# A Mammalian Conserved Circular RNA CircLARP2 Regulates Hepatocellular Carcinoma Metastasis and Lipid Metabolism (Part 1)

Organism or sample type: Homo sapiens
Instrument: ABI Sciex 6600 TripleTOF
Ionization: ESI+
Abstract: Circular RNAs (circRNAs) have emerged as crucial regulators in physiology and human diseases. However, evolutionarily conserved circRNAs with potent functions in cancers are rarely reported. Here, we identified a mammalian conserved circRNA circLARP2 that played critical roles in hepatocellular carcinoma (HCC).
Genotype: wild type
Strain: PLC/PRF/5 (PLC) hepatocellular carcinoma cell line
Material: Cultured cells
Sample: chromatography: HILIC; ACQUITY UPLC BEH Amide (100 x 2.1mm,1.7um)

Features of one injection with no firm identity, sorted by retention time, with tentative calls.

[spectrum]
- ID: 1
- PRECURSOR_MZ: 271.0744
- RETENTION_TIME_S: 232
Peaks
76.0212 ... 331
94.0628 ... 331
122.0637 ... 331
123.0703 ... 331
124.0762 ... 497 "C7H10NO+ (loss of C4H5NO3S)"
134.0602 ... 6855 "C8H8NO+ (loss of C3H7NO3S)"
140.0729 ... 497
149.0707 ... 3564 "C8H9N2O+ (loss of C3H6O3S)"
150.0589 ... 2519 "C5H12NO2S+ (loss of C6H3NO2)"
152.0658 ... 9999
163.0835 ... 662
166.0742 ... 662
175.0848 ... 1210 "C10H11N2O+ (loss of CH4O3S)"
176.0922 ... 2700
219.0769 ... 3257 "C11H11N2O3+ (loss of H4OS)"
220.0847 ... 497
237.0781 ... 497
237.0846 ... 497 "C11H13N2O4+ (loss of H2S)"
Tentatively Cc1ncc(CO)c(C2NC(C(=O)O)CS2)c1O (C11H14N2O4S, [M+H]+). (p = 0.55).
Candidates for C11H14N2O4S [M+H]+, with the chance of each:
0.55 Cc1ncc(CO)c(C2NC(C(=O)O)CS2)c1O
0.07 Cc1ncc(CO)c(C=NC(CS)C(=O)O)c1O (in silico)
0.38 none of these

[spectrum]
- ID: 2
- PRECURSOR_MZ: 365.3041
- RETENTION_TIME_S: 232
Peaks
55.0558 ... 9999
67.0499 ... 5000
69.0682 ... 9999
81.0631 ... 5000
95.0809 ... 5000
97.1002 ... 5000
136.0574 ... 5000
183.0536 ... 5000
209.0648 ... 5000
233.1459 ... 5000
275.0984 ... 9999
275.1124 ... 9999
Tentative composition C23H41O3+. This scan alone may not settle the call. Some main peaks are unassigned, so the spectrum may be mixed.

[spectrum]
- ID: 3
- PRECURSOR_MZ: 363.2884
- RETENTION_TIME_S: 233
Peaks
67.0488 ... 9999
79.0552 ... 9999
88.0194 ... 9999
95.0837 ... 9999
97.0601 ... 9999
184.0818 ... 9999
Tentative composition C23H39O3+. This scan alone may not settle the call. Some main peaks are unassigned, so the spectrum may be mixed.

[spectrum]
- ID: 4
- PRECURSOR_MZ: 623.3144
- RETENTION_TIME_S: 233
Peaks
283.0186 ... 9999
341.3048 ... 1863 "C21H41O3+"
357.0723 ... 931
363.2753 ... 931
594.2421 ... 931
623.3193 ... 2793 "C27H53NaO12P+ precursor"
A weak lead: LPI 18:0, C27H53O12P, [M+Na]+. (p = 0.53)

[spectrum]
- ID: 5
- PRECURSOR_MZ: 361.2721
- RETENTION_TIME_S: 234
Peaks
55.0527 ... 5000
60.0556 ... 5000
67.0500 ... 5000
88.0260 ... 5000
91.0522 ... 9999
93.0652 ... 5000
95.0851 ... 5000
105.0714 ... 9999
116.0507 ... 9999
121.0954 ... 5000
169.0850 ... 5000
Composition C21H38NaO3+; not identified further. This ion alone may not settle the call. Some main peaks are unassigned, so the spectrum may be mixed.

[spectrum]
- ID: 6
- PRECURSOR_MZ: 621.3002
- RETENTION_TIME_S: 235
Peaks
283.0163 ... 8036 "C15H8O4P+"
283.0376 ... 2009
339.2778 ... 6030
361.2507 ... 2009
361.2721 ... 2009 "C23H37O3+"
447.0218 ... 2009
603.2579 ... 2009
621.2967 ... 9999 "C29H50O12P+ precursor"
A weak lead: LPI 20:4, C29H49O12P, [M+H]+. This scan alone may not settle the call. (p = 0.70)

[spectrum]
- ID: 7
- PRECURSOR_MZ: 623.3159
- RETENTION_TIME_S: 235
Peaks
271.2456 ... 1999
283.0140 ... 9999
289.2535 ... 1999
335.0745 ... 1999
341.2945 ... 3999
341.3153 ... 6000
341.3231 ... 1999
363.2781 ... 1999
Tentative composition C27H53NaO12P+. This scan alone may not settle the call.

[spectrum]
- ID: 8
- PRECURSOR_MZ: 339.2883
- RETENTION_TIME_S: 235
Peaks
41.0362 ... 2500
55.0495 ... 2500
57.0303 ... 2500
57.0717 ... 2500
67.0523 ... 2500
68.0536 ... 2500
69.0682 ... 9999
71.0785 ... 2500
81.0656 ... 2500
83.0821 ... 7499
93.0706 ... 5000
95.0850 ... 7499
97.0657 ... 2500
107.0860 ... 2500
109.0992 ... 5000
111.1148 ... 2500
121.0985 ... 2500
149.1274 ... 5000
Composition C21H39O3+; not identified further. Possibly formed in the source. Some main peaks are unassigned, so the spectrum may be mixed.

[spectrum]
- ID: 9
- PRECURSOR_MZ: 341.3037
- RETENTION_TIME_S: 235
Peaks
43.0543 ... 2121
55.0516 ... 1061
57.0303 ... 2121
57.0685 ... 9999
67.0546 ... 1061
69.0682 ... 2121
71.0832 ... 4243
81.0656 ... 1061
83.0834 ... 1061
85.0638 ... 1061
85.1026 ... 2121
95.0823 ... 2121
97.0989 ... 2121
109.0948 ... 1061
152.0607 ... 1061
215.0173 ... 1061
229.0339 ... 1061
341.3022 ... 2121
Composition C21H41O3+; not identified further. This scan alone may not settle the call.

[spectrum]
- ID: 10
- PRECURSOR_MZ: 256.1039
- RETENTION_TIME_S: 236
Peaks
83.0488 ... 5655 "C5H7O+ (loss of C4H7N5O3)"
86.0360 ... 2827
88.0497 ... 2827
109.0493 ... 2827
111.0334 ... 2827
112.0545 ... 4240
113.0533 ... 2827
114.0311 ... 2827
137.0427 ... 9456
137.0526 ... 5655
138.0315 ... 4240
152.0572 ... 4240 "C5H6N5O+ (loss of C4H8O3)"
156.0494 ... 4240
180.0526 ... 5655
188.1035 ... 9999 "C7H14N3O3+ (loss of C2N2O)"
213.1012 ... 4240
213.1155 ... 7066
238.0941 ... 4240 "C9H12N5O3+ (loss of H2O)"
Tentative composition C9H14N5O4+. This ion alone may not settle the call. (p = 0.87)

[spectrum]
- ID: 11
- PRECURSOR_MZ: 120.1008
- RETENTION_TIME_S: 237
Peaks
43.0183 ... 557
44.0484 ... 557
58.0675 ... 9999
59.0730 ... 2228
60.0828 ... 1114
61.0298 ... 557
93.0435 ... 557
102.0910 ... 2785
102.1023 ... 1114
Composition C5H14NO2+; not identified further. This scan alone may not settle the call. Some main peaks are unassigned, so the spectrum may be mixed.

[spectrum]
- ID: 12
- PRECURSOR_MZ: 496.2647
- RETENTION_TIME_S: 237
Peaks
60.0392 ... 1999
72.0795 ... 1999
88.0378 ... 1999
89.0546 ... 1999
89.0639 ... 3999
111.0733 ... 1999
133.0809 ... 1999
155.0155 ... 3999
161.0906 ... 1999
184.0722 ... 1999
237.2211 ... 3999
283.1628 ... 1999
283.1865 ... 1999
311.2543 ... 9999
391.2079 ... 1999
Tentative composition C22H43NO9P+. This scan alone may not settle the call.

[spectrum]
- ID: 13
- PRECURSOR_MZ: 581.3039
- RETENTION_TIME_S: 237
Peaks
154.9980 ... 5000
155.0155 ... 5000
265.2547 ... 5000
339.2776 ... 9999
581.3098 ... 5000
A weak lead: LPI 18:1, C27H51O12P, [M+H-H2O]+. This scan alone may not settle the call. (p = 0.51)

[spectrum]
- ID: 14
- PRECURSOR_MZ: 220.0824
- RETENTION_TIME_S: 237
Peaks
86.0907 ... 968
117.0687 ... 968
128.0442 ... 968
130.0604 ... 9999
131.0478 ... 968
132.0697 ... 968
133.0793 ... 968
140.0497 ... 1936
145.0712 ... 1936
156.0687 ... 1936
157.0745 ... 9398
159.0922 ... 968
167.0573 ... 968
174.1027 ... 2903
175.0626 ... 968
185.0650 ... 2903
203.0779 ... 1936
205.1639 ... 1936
Composition C9H10N5O2+; not identified further. This ion alone may not settle the call. Some main peaks are unassigned, so the spectrum may be mixed. The spectrum may be mixed.

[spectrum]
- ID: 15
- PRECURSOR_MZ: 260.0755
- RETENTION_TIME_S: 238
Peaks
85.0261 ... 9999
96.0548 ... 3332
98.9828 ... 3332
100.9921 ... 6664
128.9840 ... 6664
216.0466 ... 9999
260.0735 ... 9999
Composition C9H11N5NaO3+; not identified further. This ion alone may not settle the call.

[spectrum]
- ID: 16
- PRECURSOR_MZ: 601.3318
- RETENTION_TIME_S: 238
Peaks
155.0084 ... 1743
318.0666 ... 871
341.3072 ... 9999 "C21H41O3+"
342.2970 ... 871
421.2498 ... 871 "C24H38O4P+ (loss of C3H16O8)"
565.3110 ... 871 "C27H50O10P+ (loss of 2 H2O)"
Likely the lipid LPI 18:0 (C27H53O12P, [M+H]+). This scan alone may not settle the call. (p = 0.70)

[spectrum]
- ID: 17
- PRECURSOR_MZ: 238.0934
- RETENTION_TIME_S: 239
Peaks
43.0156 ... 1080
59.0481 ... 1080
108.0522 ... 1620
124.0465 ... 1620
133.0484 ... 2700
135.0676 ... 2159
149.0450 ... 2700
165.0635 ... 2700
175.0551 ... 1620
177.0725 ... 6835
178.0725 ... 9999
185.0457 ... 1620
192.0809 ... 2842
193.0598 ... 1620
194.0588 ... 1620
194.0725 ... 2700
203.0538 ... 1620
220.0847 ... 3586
Tentatively Biopterin, CC(O)C(O)c1cnc2[nH]c(=N)nc(O)c2n1 (C9H11N5O3, [M+H]+).

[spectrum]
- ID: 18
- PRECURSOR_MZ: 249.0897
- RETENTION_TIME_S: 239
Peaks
46.0640 ... 9999 "C2H8N+"
76.0188 ... 3332
88.0180 ... 3332
102.0313 ... 3332
103.0173 ... 3332
106.0617 ... 3332
116.0098 ... 3332
116.0415 ... 3332
122.0233 ... 3332 "C6H4NO2+ (loss of C3H13NO2S)"
128.0489 ... 3332 "C9H6N+ (loss of H11NO4S)"
146.0680 ... 3332
166.0942 ... 3332
178.0762 ... 3332
Tentative composition C9H17N2O4S+. Likely class: Carboxylic acids and derivatives. This scan alone may not settle the call. (p = 0.71).
Candidates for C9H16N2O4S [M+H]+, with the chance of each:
0.11 2-[(2-acetamidoacetyl)amino]-4-methylsulfanylbutanoic acid, CSCCC(NC(=O)CNC(C)=O)C(=O)O
0.03 CSCCC(NC(=O)C(N)C(C)=O)C(=O)O (in silico)
0.86 none of these

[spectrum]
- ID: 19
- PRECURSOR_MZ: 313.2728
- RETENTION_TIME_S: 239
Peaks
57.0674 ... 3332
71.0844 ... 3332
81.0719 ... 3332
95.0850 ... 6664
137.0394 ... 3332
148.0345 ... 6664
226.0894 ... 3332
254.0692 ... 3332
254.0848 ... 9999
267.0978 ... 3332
Composition C19H37O3+; not identified further. Possibly formed in the source. Some main peaks are unassigned, so the spectrum may be mixed.

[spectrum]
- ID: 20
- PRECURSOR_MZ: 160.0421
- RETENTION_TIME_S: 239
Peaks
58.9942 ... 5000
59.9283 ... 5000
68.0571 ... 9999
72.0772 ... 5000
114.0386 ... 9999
Tentative composition C6H10NO2S+. This scan alone may not settle the call. Some main peaks are unassigned, so the spectrum may be mixed.

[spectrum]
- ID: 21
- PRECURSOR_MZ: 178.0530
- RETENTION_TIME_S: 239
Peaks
42.0351 ... 510 "C2H4N+ (loss of C4H8O3S)"
43.0174 ... 510 "C2H3O+ (loss of C4H9NO2S)"
44.0493 ... 1531 "C2H6N+ (loss of C4H6O3S)"
56.0466 ... 1531
58.9942 ... 8808 "C2H3S+ (loss of C4H9NO3)"
74.0059 ... 2041 "C2H4NS+ (loss of C4H8O3)"
74.0579 ... 2041
80.0453 ... 1020
81.0581 ... 1531
86.0060 ... 1531 "C3H4NS+ (loss of C3H8O3)"
86.9888 ... 2041 "C3H3OS+ (loss of C3H9NO2)"
87.0216 ... 1020
88.0207 ... 2041 "C3H6NS+ (loss of C3H6O3)"
89.0056 ... 1020 "C3H5OS+ (loss of C3H7NO2)"
99.0108 ... 1531
105.0022 ... 1020
114.0386 ... 9999
115.0206 ... 1020 "C5H7OS+ (loss of CH5NO2)"
Ion C6H12NO3S+, likely [M+H]+ of C6H11NO3S; structure open. Likely class: Carboxylic acids and derivatives. (p = 0.95).
Candidates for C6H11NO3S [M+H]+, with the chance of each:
0.13 2-(2-hydroxyethyl)-1,3-thiazolidine-4-carboxylic acid, O=C(O)C1CSC(CCO)N1
0.07 CC(O)C1NC(C(=O)O)CS1 (in silico)
0.03 5-methyl-1-oxido-1,4-thiazinan-1-ium-3-carboxylic acid, CC1C[S+]([O-])CC(C(=O)O)N1
0.77 none of these

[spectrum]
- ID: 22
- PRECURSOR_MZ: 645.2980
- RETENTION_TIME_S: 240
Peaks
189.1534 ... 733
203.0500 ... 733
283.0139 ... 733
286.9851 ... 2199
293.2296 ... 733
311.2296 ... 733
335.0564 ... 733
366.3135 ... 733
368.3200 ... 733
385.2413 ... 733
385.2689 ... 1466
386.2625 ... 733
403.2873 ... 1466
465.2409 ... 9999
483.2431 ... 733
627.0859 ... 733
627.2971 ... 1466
No formula scored well. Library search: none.

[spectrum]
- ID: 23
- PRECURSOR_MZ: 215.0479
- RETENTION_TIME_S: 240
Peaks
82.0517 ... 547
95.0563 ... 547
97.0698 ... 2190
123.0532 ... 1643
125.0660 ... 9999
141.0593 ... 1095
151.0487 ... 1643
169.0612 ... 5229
Tentative composition C8H11N2O3S+. This ion alone may not settle the call. Some main peaks are unassigned, so the spectrum may be mixed.

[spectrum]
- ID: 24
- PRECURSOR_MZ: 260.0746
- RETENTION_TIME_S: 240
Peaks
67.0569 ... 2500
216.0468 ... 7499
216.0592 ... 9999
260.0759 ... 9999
Composition C9H11N5NaO3+; not identified further. This ion alone may not settle the call.

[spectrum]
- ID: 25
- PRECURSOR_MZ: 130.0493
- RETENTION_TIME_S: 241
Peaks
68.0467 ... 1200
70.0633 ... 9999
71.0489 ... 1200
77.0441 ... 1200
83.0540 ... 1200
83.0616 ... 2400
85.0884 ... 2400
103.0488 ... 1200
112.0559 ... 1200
Tentative composition C5H8NO3+. Some main peaks are unassigned, so the spectrum may be mixed.
